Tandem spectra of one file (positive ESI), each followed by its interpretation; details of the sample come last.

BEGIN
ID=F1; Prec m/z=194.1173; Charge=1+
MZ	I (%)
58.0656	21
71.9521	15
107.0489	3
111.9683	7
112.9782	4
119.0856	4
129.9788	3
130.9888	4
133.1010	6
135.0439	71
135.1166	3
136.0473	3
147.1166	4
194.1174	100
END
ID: C11H16NO2+; most likely C11H16NO2 as [M]+. No structure assigned. Confidence 0.79. It comes off at 269 s.
Structure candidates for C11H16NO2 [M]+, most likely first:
(4-carboxyphenyl)methyl-trimethylazanium, C[N+](C)(C)Cc1ccc(C(=O)O)cc1: 48%
(3-carboxyphenyl)methyl-trimethylazanium, C[N+](C)(C)Cc1cccc(C(=O)O)c1: 3%
not listed: 49%
Peaks:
194.1174: C11H16NO2+ (precursor)
135.0439: C8H7O2+
133.1010: C10H13+
119.0856: C9H11+
107.0489: C7H7O+
58.0656: C3H8N+

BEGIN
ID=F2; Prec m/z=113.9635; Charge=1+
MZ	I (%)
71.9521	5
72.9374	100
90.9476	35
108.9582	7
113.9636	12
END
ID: Reads as iron adduct ion (FeC2H4NO+). Confidence 0.97. It comes off at 270 s.

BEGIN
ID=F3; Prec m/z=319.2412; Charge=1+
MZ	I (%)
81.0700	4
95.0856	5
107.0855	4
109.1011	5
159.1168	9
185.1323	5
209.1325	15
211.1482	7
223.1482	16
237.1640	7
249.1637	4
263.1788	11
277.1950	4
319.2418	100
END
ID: Tentative composition C24H31+. Confidence 0.77. It comes off at 272 s.
Peaks:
319.2418: C24H31+ (precursor)
277.1950: C21H25+
263.1788: C20H23+
249.1637: C19H21+
237.1640: C18H21+
223.1482: C17H19+
211.1482: C16H19+
209.1325: C16H17+
185.1323: C14H17+
159.1168: C12H15+
109.1011: C8H13+
107.0855: C8H11+
95.0856: C7H11+
81.0700: C6H9+

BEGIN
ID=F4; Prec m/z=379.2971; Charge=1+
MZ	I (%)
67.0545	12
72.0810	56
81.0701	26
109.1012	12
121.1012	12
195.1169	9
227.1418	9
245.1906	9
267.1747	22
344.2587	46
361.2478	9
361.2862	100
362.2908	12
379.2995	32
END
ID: C22H39N2O3+; most likely C22H38N2O3 as [M+H]+. No structure assigned. Confidence 0.86. It comes off at 275 s.
Peaks:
379.2995: C22H39N2O3+ (precursor)
344.2587: C22H34NO2+
245.1906: C17H25O+
195.1169: C15H15+
121.1012: C9H13+
109.1012: C8H13+
81.0701: C6H9+
72.0810: C4H10N+
67.0545: C5H7+

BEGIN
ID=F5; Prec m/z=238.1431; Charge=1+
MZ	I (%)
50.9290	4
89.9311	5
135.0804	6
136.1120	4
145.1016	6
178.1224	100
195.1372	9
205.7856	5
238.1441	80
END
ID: C13H20NO3+; most likely C13H19NO3 as [M+H]+. No structure assigned. Confidence 0.89. It comes off at 279 s.
Peaks:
238.1441: C13H20NO3+ (precursor)
195.1372: C12H19O2+
178.1224: C11H16NO+
145.1016: C11H13+
136.1120: C9H14N+
135.0804: C9H11O+

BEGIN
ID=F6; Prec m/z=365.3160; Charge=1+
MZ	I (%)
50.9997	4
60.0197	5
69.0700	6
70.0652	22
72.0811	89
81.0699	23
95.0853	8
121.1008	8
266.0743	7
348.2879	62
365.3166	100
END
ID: A weak lead: FA 18:3;O amide of putrescine, C22H40N2O2, [M+H]+. Confidence 0.81. It comes off at 280 s.
Peaks:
365.3166: C22H41N2O2+ (precursor)
121.1008: C9H13+
95.0853: C7H11+
81.0699: C6H9+
72.0811: C4H10N+
70.0652: C4H8N+
69.0700: C5H9+

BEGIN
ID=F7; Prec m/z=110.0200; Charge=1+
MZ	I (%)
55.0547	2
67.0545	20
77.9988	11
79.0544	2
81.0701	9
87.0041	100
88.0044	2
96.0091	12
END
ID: Reads as magnesium adduct ion (MgC2H4N3O+). A better scan would help confirm this. Confidence 0.90. It comes off at 284 s.

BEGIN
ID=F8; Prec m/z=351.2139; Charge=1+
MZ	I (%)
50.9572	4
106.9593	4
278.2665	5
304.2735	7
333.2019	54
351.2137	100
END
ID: Tentative composition C18H32NaO5+. It comes off at 285 s.

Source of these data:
Species: Rattus
Acquired on: Q Exactive
Preparation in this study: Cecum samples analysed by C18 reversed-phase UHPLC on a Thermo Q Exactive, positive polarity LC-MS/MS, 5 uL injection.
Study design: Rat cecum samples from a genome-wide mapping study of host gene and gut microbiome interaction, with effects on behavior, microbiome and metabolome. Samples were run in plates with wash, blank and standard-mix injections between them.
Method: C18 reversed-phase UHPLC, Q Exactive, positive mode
Material: cecum
Project: SEED - Rat Cecum
Tags: SEED, CMI, rat, cecum
